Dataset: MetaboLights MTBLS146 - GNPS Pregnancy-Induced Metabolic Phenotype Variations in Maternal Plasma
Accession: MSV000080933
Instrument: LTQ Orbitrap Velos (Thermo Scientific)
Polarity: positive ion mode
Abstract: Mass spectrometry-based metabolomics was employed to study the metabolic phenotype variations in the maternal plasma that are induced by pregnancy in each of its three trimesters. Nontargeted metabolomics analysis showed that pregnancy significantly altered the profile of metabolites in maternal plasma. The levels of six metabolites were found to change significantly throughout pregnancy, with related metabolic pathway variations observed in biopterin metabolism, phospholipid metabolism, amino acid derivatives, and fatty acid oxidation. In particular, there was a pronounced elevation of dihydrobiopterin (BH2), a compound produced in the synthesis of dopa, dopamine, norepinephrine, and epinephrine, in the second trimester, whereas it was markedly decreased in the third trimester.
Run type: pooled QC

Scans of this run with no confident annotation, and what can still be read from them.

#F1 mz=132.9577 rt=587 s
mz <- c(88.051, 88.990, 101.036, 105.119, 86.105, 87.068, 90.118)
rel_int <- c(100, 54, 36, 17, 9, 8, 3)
Reads as inorganic or metal-containing ion. A better scan would help confirm this. (p = 0.62)

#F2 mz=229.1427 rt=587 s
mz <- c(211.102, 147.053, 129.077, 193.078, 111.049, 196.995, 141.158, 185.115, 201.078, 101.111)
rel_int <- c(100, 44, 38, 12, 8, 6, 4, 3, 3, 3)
Ion formula C12H21O4+; adduct and structure open. A better scan would help confirm this. Some main peaks are unassigned, so the spectrum may be mixed.

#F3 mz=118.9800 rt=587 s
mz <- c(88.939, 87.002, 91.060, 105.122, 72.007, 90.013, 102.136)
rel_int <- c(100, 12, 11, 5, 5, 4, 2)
Reads as inorganic or metal-containing ion. A better scan would help confirm this. (p = 0.78)

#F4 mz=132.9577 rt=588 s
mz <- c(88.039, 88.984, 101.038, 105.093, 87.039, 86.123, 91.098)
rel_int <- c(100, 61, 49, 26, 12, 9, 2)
Reads as inorganic or metal-containing ion. A better scan would help confirm this. (p = 0.69)

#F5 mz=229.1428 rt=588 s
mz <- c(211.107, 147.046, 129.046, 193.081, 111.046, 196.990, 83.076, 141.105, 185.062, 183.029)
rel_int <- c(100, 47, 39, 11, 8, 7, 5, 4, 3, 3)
Ion formula probably C12H21O4+. A better scan would help confirm this. Some main peaks are unassigned, so the spectrum may be mixed.

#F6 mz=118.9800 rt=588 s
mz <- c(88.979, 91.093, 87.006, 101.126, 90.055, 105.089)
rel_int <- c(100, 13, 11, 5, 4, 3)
Reads as inorganic or metal-containing ion. A better scan would help confirm this. (p = 0.78)

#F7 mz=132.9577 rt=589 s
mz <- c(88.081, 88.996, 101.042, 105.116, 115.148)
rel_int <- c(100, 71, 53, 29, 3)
Reads as inorganic or metal-containing ion. A better scan would help confirm this. (p = 0.69)

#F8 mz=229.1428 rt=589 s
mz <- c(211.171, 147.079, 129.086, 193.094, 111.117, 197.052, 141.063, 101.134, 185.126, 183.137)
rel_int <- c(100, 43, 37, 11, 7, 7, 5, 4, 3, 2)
Ion formula probably C12H21O4+. A better scan would help confirm this. Some main peaks are unassigned, so the spectrum may be mixed.
